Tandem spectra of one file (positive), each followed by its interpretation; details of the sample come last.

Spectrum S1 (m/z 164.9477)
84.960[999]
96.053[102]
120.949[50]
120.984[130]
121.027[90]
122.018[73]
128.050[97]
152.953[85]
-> Likely inorganic or metal-containing ion. Estimated probability 0.65. RT 116 s.

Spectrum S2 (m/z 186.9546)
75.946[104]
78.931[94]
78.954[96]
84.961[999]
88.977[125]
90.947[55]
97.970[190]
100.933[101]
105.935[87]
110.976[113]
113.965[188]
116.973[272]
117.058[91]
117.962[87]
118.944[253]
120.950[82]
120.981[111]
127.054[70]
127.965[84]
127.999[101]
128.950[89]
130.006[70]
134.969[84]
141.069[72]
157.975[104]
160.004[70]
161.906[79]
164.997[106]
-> Likely inorganic or metal-containing ion. Estimated probability 0.65. RT 116 s.

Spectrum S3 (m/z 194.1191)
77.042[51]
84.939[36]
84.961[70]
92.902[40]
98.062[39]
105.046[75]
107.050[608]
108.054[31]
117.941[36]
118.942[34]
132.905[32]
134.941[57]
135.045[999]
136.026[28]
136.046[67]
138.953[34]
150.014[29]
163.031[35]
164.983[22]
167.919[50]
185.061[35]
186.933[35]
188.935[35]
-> Mass differences fit C3H9N to 135.045. By mass alone: 107.050 C7H7O+. No formula scored well. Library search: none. RT 131 s.

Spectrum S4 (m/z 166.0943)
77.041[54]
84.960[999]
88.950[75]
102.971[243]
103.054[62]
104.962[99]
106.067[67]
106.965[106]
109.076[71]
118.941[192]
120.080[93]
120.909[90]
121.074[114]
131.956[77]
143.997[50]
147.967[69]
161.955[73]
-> No formula scored well. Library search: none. RT 132 s.

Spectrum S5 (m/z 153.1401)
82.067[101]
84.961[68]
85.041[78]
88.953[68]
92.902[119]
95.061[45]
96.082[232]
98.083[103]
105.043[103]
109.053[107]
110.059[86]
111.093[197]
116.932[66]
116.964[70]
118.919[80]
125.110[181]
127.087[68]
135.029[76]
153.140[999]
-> Mass differences fit C2H4 to 125.110, C3H6 to 111.093. By mass alone: 95.061 C5H7N2+. No formula scored well. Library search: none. RT 137 s.

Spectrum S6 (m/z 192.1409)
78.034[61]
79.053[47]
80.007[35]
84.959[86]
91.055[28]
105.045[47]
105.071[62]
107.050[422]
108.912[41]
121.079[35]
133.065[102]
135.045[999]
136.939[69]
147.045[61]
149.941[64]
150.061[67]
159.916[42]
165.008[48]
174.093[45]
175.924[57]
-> By mass alone: 107.050 C7H7O+, 78.034 C5H4N+. No formula scored well. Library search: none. RT 137 s.

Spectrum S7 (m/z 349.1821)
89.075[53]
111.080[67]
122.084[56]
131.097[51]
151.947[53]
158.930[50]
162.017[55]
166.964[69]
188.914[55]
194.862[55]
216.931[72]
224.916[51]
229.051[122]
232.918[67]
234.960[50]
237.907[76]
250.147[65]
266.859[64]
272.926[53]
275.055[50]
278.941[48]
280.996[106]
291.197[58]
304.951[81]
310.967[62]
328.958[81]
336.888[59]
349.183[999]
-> Tentative composition C18H23F2N4O+. A better scan would help confirm this. RT 146 s.

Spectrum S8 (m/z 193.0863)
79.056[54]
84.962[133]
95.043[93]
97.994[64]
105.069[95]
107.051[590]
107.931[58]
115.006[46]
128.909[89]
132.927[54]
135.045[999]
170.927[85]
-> Ion formula C11H13O3+; adduct and structure open. A better scan would help confirm this. Estimated probability 0.98. RT 154 s.
Structure candidates for C11H12O3 [M+H]+, most likely first: Piperonyl acetone, CC(=O)CCc1ccc2c(c1)OCO2: 0.25; 2,2-dimethyl-4H-1,3-benzodioxine-6-carbaldehyde, CC1(C)OCc2cc(C=O)ccc2O1: 0.03; 2,2-dimethyl-5-phenyl-1,3-dioxolan-4-one, CC1(C)OC(=O)C(c2ccccc2)O1: 0.03; none of these: 0.69
Annotated peaks: m/z 105.069 C8H9+ (C3H4O3 lost); m/z 135.045 C8H7O2+ (C3H6O lost)

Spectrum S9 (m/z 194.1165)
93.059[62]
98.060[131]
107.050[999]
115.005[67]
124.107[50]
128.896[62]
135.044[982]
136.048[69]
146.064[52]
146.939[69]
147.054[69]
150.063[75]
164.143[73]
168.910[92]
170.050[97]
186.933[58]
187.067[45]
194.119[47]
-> Ion formula C11H16NO2+; adduct and structure open. A better scan would help confirm this. Estimated probability 0.96. RT 167 s.
Structure candidates for C11H16NO2 [M]+, most likely first: (4-carboxyphenyl)methyl-trimethylazanium, C[N+](C)(C)Cc1ccc(C(=O)O)cc1: 0.30; none of these: 0.70
Annotated peaks: m/z 98.060 C5H8NO+ (C6H8O lost); m/z 107.050 C7H7O+ (C4H9NO lost); m/z 135.044 C8H7O2+ (C3H9N lost); m/z 194.119 precursor

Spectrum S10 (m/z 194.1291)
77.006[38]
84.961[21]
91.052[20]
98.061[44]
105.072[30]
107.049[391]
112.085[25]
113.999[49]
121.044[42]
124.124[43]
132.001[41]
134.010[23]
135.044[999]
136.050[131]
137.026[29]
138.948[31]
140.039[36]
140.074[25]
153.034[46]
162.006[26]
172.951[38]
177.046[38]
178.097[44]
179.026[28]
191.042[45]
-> Tentative composition C10H16N3O+. This spectrum alone may not be enough to confirm it. RT 215 s.

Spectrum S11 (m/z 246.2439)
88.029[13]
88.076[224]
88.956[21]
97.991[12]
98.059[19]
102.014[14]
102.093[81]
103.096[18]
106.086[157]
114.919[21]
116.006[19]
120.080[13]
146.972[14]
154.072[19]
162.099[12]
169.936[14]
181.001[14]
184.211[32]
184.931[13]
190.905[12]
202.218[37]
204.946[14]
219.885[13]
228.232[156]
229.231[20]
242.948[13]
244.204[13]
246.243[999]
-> Ion formula C14H32NO2+; adduct and structure open. A better scan would help confirm this. Estimated probability 0.95. RT 216 s.
Structure candidates, most likely first: Myristic acid, CCCCCCCCCCCCCC(=O)O as [M+NH4]+: 0.30; 2-[decyl(2-hydroxyethyl)amino]ethanol, CCCCCCCCCCN(CCO)CCO as [M+H]+: 0.24; none of these: 0.46
Annotated peaks: m/z 88.076 C4H10NO+; m/z 106.086 C4H12NO2+; m/z 228.232 C14H30NO+ (H2O lost); m/z 246.243 precursor

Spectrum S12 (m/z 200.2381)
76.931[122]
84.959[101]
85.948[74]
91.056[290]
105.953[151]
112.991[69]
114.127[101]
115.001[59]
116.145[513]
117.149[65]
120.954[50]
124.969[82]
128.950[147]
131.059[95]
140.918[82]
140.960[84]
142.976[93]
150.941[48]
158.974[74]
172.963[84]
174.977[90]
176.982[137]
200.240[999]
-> By mass alone: 114.127 C7H16N+. No formula scored well. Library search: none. RT 228 s.

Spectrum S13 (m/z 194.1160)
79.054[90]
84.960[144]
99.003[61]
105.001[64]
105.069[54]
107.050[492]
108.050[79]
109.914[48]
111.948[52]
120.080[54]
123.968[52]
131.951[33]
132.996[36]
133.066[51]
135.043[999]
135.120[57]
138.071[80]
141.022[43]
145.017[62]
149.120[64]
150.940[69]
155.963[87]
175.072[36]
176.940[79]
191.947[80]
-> Mass differences fit C3H9N to 135.043. By mass alone: 107.050 C7H7O+, 105.069 C8H9+, 79.054 C6H7+. No formula scored well. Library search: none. RT 246 s.

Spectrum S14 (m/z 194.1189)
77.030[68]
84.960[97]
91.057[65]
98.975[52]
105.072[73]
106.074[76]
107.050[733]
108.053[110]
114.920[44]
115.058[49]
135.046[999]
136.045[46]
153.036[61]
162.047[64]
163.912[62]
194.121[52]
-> Ion formula C11H16NO2+; adduct and structure open. A better scan would help confirm this. RT 253 s.

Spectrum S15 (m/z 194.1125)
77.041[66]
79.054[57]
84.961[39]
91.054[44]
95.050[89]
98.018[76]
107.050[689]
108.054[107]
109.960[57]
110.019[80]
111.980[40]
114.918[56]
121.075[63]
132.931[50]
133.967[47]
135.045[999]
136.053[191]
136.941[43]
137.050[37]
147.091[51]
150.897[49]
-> No formula scored well. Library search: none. RT 255 s.

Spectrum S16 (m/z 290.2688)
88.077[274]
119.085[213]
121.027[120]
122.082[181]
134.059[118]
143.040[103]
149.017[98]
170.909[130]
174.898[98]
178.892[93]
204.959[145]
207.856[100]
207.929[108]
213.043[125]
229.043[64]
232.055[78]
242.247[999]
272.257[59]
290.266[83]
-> C16H36NO3+; most likely C16H35NO3 as [M+H]+. No structure assigned. RT 265 s.

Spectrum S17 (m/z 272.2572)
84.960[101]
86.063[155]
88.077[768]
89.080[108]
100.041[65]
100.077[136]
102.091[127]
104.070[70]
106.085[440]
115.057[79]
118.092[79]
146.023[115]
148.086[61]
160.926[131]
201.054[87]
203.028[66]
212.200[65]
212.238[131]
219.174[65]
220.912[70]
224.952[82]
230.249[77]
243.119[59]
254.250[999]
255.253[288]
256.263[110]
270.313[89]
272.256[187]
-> Tentative composition C16H34NO2+. RT 269 s.

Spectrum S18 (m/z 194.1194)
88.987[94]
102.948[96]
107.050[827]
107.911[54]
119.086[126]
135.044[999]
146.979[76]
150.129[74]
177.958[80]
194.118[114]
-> By mass alone: 119.086 C9H11+, 107.050 C7H7O+. No formula scored well. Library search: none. RT 275 s.

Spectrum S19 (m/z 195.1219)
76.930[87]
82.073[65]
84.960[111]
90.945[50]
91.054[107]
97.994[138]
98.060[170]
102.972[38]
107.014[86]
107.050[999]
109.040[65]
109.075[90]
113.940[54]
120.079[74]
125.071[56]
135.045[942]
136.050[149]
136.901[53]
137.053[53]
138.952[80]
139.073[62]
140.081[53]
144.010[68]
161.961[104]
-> Tentative composition C11H16NO2+. The selected precursor is its M+1 isotope peak. RT 280 s.

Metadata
MS platform: maXis
Run type: blank
Method: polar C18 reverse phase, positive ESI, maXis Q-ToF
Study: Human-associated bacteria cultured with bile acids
